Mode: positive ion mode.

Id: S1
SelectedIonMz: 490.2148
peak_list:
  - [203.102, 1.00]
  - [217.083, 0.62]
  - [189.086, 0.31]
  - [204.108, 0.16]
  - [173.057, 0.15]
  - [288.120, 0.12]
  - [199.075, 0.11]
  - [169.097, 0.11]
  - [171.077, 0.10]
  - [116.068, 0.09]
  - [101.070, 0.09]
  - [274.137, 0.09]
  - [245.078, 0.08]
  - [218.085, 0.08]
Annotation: Ion formula probably C19H32N5O10+. It comes off at 0.9 min.
Peak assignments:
101.070: C4H9N2O+
169.097: C8H13N2O2+
171.077: C7H11N2O3+
189.086: C7H13N2O4+
199.075: C13H11O2+
203.102: C8H15N2O4+
Structure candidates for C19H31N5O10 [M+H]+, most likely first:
CC(NC(=O)C1CC(O)CN1C(=O)C(C)NC(=O)C(CO)NC(=O)CCC(N)C(=O)O)C(=O)O (in silico) 0.11
none of these 0.89

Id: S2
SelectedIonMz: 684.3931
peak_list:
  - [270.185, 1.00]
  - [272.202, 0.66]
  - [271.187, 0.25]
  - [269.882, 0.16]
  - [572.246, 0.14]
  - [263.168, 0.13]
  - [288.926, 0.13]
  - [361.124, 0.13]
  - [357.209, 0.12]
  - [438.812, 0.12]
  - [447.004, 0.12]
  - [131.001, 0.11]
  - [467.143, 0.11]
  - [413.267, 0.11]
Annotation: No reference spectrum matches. Formula candidates: C35H58NO12+ (score 0.20, explains 54%). It comes off at 6.3 min.

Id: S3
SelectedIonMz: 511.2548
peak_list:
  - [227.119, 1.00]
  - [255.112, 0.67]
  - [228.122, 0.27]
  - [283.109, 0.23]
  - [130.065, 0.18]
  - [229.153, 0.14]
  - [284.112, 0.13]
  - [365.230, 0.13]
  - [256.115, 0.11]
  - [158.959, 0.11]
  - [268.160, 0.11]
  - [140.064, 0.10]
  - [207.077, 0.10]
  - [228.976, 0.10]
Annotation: C27H35N4O6+; most likely C27H34N4O6 as [M+H]+. No structure assigned. This scan alone may not settle the call. It comes off at 4.7 min.
Peak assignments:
130.065: C9H8N+
207.077: C10H11N2O3+
227.119: C14H15N2O+
229.153: C11H21N2O3+
255.112: C15H15N2O2+
283.109: C16H15N2O3+
284.112: C13H18NO6+

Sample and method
Source given for the study: Homo sapiens
MS platform: maXis
Preparation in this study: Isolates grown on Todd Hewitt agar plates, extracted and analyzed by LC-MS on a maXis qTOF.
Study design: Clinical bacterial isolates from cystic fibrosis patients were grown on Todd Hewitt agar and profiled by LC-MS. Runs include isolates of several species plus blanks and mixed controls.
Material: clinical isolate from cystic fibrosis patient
Medium: Todd Hewitt agar
Title: CF Strains Todd Hewitt Agar
